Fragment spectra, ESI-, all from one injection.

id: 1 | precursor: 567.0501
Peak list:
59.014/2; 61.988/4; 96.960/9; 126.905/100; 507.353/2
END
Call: Reads as inorganic or metal-containing ion. (p = 0.80). Energy setting: 27.5.

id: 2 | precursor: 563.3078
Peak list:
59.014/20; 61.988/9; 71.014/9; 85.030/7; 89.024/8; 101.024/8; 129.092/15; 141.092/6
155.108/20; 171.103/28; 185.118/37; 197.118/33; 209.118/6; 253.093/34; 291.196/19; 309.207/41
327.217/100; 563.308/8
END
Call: Best ion formula, uncertain: C27H47O12-. (p = 0.82). Energy setting: 27.5.
Peaks:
- 59.014 = C2H3O2-
- 71.014 = C3H3O2-
- 85.030 = C4H5O2-
- 89.024 = C3H5O3-
- 101.024 = C4H5O3-
- 129.092 = C7H13O2-
- 141.092 = C8H13O2-
- 155.108 = C9H15O2-
- 171.103 = C9H15O3-
- 185.118 = C10H17O3-
- 197.118 = C11H17O3-
- 209.118 = C12H17O3-
- 253.093 = C9H17O8-
- 291.196 = C18H27O3-
- 309.207 = C18H29O4-
- 563.308 = precursor

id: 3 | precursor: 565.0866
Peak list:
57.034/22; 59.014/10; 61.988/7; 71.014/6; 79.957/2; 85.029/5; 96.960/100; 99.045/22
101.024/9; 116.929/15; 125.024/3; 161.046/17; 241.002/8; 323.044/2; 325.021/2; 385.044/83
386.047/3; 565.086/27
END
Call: Small ions: 101.024 C4H5O3-, 99.045 C5H7O2-, 71.014 C3H3O2-, 59.014 C2H3O2-, 57.034 C3H5O-. Energy setting: 27.5.

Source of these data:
Source given for the study: Begonia cucullata
Mass spectrometer: Q Exactive
Study: Reference metabolome of Begonia cucullata, several tissues, redundant spectra removed
